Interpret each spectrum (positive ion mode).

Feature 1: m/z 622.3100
104.1070	100	C5H14NO+
86.0965	23	C5H12N+
91.9098	15
91.9148	8
563.2424	8
227.2092	7
519.8817	6
434.3036	6
284.6872	6
146.9812	5	C2H5NaO4P+
58.0873	4
63.0574	4
Which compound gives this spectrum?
Tentatively the lipid PC 22:5;O (C30H50NO9P, [M+Na]+). This ion alone may not settle the call. (p = 0.64). Retention time: 5.0 min.

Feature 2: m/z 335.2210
335.2201	100	C20H31O4+ precursor
129.0547	63	C6H9O3+
201.1640	11	C15H21+ (C5H10O4 lost)
93.0699	11	C7H9+
67.0545	10	C5H7+
81.0700	9	C6H9+
243.1741	8	C17H23O+ (C3H8O3 lost)
169.1020	8	C13H13+ (C7H18O4 lost)
131.0853	8	C10H11+
79.0546	8	C6H7+
145.1017	6	C11H13+ (C9H18O4 lost)
95.0491	6	C6H7O+
121.1010	6	C9H13+
151.1119	6	C10H15O+ (C10H16O3 lost)
119.0858	6	C9H11+
324.8269	6
71.0775	6
163.1126	5	C11H15O+ (C9H16O3 lost)
What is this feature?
Tentative composition C20H31O4+. (p = 0.84). Retention time: 5.1 min.

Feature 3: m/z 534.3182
104.1070	100	C5H14NO+
184.0734	97	C5H15NO4P+
86.0965	22	C5H12N+
534.3187	9	C26H49NO8P+ precursor
124.9998	7	C2H6O4P+
60.0812	6	C3H10N+
105.1104	3
516.3082	3
185.0767	2
155.0102	2
179.1432	1
62.0604	1
173.0811	1
253.0470	1
258.1102	1
71.0857	1
What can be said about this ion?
Probably PC 18:2, C26H48NO8P, as [M+H]+. (p = 0.88). Retention time: 5.0 min.

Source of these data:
Organism or sample type: Mus musculus
Instrument: Q Exactive
Preparation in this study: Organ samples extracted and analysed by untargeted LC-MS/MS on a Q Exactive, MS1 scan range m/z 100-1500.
This injection: sex: female; material: heart
Dataset: ABX 3D Mouse Plates 22-28
Tags: 3DMouse
Repository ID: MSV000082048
